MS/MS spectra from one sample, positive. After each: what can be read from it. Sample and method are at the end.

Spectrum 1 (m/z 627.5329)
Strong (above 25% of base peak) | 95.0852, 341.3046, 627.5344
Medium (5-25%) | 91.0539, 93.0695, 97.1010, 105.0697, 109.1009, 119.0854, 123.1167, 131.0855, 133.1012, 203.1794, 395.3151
Tentative composition C41H71O4+. tR 17.0 min.
Assigned peaks: 627.5344 = C41H71O4+ (precursor); 395.3151 = C24H43O4+; 341.3046 = C21H41O3+; 203.1794 = C15H23+; 133.1012 = C10H13+; 131.0855 = C10H11+; 123.1167 = C9H15+; 119.0854 = C9H11+; 109.1009 = C8H13+; 105.0697 = C8H9+; 97.1010 = C7H13+; 95.0852 = C7H11+; 93.0695 = C7H9+; 91.0539 = C7H7+

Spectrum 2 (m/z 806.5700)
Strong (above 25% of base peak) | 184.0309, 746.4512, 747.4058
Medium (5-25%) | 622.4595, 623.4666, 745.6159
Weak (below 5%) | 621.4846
Tentative composition C46H81NO8P+. Much of the strong signal is not assigned to this ion. tR 17.7 min.

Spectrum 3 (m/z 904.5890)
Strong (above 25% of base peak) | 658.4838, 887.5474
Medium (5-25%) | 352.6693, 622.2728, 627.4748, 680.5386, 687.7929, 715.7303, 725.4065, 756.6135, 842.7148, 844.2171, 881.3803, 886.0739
Tentative composition C47H87NO13P+. tR 17.1 min.

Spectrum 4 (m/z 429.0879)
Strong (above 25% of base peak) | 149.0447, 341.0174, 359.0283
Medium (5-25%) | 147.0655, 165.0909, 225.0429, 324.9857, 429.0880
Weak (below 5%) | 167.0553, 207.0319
Likely siloxane background ion. tR 16.3 min.

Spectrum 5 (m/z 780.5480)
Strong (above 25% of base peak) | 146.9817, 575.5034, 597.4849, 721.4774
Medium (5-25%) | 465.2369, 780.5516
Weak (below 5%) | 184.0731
C42H80NNaO8P+; most likely C42H80NO8P as [M+Na]+. No structure assigned. Likely class: Glycerophospholipids. tR 19.1 min.
Assigned peaks: 780.5516 = C42H80NNaO8P+ (precursor); 721.4774 = C39H71NaO8P+; 575.5034 = C37H67O4+; 465.2369 = C23H39NaO6P+; 146.9817 = C2H5NaO4P+

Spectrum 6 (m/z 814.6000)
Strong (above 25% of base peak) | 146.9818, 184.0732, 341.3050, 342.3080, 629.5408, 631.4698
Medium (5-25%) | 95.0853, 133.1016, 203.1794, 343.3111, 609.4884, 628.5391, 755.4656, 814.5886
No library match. No formula scored well. Small ions: 133.1016 C10H13+, 95.0853 C7H11+. tR 17.1 min.

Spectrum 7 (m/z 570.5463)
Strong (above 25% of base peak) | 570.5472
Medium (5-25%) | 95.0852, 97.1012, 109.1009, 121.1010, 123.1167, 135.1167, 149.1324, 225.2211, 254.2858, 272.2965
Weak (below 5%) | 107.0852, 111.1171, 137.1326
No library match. No formula scored well. Small ions: 149.1324 C11H17+, 137.1326 C10H17+, 135.1167 C10H15+, 123.1167 C9H15+, 121.1010 C9H13+, 111.1171 C8H15+, 109.1009 C8H13+, 107.0852 C8H11+, 97.1012 C7H13+, 95.0852 C7H11+. tR 16.1 min.

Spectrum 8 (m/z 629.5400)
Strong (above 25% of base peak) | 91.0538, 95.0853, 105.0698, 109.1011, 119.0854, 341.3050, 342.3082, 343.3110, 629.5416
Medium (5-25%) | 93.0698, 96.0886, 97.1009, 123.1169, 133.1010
Tentative composition C41H71O4+. The selected precursor is its M+2 isotope peak. tR 16.9 min.

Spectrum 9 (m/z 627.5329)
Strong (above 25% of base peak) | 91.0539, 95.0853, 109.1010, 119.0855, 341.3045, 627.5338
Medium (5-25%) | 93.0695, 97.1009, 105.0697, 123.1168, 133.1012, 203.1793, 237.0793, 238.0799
Tentative composition C41H71O4+. tR 17.2 min.
Assigned peaks: 627.5338 = C41H71O4+ (precursor); 341.3045 = C21H41O3+; 203.1793 = C15H23+; 133.1012 = C10H13+; 123.1168 = C9H15+; 119.0855 = C9H11+; 109.1010 = C8H13+; 105.0697 = C8H9+; 97.1009 = C7H13+; 95.0853 = C7H11+; 93.0695 = C7H9+; 91.0539 = C7H7+

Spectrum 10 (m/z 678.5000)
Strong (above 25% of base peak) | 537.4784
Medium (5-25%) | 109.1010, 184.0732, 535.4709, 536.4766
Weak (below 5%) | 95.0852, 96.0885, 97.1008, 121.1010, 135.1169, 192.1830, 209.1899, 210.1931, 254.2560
Tentative composition C44H69ClNO2+. A better scan would help confirm this. tR 18.0 min.

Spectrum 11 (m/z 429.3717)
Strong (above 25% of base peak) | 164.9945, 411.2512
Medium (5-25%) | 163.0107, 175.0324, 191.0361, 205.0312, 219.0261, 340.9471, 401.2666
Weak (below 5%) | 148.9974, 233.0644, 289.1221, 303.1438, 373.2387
The ion is C29H49O2+. A better scan would help confirm this. Much of the strong signal is not assigned to this ion. tR 16.6 min.

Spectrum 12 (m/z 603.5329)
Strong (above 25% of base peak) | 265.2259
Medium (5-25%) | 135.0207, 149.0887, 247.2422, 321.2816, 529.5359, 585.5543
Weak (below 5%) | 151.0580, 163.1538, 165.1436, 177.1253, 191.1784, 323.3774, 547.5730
Tentative composition C39H71O4+. tR 16.8 min.

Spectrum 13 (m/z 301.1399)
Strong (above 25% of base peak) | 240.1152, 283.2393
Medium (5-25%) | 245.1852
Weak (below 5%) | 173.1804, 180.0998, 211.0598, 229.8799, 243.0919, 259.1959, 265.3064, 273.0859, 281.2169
Tentative composition C16H22NaO4+. A better scan would help confirm this. tR 17.8 min.

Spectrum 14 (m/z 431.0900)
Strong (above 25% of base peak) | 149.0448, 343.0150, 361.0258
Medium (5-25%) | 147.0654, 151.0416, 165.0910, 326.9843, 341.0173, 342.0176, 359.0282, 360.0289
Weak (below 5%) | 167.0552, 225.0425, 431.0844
Likely inorganic or metal-containing ion. A better scan would help confirm this. tR 16.2 min.

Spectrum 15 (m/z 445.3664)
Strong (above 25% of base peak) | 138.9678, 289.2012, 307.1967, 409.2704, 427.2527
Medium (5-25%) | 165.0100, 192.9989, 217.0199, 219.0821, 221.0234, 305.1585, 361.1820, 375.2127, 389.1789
Tentative composition C29H49O3+. A better scan would help confirm this. Much of the strong signal is not assigned to this ion. tR 17.4 min.

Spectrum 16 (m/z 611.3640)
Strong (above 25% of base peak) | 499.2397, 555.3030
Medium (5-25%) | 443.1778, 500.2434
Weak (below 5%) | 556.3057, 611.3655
Tentative composition C40H52O3P+. Likely class: Benzene and substituted derivatives. tR 16.3 min.
Assigned peaks: 611.3655 = C40H52O3P+ (precursor); 555.3030 = C36H44O3P+; 499.2397 = C32H36O3P+; 443.1778 = C28H28O3P+
Candidates for C40H51O3P [M+H]+, with the chance of each: 10% CC(C)(C)c1ccc(OP(Oc2ccc(-c3ccccc3)cc2)Oc2ccc(C(C)(C)C)cc2C(C)(C)C)c(C(C)(C)C)c1 (in silico); 90% none of these

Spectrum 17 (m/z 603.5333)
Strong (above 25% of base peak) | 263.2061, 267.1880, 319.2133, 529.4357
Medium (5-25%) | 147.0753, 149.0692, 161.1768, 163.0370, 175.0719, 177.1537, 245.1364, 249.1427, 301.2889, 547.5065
Tentative composition C39H71O4+. Much of the strong signal is not assigned to this ion. tR 17.1 min.

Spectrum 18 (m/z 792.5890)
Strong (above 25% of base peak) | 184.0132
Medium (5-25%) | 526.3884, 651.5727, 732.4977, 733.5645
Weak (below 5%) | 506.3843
Tentative composition C46H83NO7P+. A better scan would help confirm this. tR 19.8 min.
Assigned peaks: 651.5727 = C44H75O3+; 526.3884 = C33H52NO4+

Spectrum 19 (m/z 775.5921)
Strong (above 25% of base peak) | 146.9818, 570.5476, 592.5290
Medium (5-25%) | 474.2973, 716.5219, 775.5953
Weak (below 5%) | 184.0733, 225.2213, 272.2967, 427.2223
Tentative composition C42H84N2O8P+. A better scan would help confirm this. tR 19.4 min.
Assigned peaks: 775.5953 = C42H84N2O8P+ (precursor); 716.5219 = C39H75NO8P+; 592.5290 = C37H70NO4+; 474.2973 = C24H45NO6P+

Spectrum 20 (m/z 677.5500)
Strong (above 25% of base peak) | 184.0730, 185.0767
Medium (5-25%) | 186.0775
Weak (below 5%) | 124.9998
Likely inorganic or metal-containing ion. A better scan would help confirm this. tR 16.1 min.

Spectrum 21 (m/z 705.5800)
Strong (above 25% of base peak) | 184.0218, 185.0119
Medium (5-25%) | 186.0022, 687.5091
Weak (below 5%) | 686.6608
Tentative composition C40H82O7P+. A better scan would help confirm this. Much of the strong signal is not assigned to this ion. tR 18.3 min.

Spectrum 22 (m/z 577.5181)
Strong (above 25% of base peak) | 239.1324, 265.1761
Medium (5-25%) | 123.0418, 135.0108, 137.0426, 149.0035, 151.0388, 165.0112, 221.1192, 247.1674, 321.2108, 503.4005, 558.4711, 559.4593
The ion is C37H69O4+. A better scan would help confirm this. Much of the strong signal is not assigned to this ion. tR 16.6 min.

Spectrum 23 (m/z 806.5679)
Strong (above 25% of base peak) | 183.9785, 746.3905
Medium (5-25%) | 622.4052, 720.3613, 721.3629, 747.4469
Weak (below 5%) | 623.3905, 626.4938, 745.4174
C46H81NO8P+; most likely C46H80NO8P as [M+H]+. No structure assigned. A better scan would help confirm this. tR 18.0 min.

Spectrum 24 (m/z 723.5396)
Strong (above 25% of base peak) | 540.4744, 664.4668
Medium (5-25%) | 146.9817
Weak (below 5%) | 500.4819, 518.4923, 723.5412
A weak lead: SM 34:2;O2, C39H77N2O6P, [M+Na]+. tR 16.5 min.
Assigned peaks: 723.5412 = C39H77N2NaO6P+ (precursor); 664.4668 = C36H68NNaO6P+; 540.4744 = C34H63NNaO2+; 146.9817 = C2H5NaO4P+

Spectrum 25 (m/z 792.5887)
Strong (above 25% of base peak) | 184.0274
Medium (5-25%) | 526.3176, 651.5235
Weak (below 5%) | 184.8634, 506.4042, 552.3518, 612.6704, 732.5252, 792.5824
Tentative composition C46H83NO7P+. tR 19.7 min.
Assigned peaks: 792.5824 = C46H83NO7P+ (precursor); 184.0274 = C8H9O3P+•

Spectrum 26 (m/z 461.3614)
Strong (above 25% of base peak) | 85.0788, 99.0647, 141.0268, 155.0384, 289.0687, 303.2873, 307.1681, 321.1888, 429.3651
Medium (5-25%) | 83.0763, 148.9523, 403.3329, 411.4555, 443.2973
Tentative composition C29H49O4+. A better scan would help confirm this. Much of the strong signal is not assigned to this ion. tR 16.1 min.

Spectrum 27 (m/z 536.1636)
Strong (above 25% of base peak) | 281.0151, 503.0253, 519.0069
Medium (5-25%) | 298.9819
Likely siloxane background ion. A better scan would help confirm this. tR 18.4 min.

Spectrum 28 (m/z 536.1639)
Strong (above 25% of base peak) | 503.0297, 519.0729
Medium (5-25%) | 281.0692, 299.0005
Likely siloxane background ion. A better scan would help confirm this. tR 18.5 min.

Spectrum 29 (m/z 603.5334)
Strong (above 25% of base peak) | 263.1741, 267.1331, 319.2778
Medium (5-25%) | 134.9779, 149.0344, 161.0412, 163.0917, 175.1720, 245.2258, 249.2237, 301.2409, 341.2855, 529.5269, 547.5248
Tentative composition C39H71O4+. Much of the strong signal is not assigned to this ion. tR 17.3 min.

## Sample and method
Sample origin: Homo sapiens
Acquired on: LTQ Velos ETD
Material: blood plasma
Clinical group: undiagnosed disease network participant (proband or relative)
Method: LC-MS/MS lipidomics, positive mode
Data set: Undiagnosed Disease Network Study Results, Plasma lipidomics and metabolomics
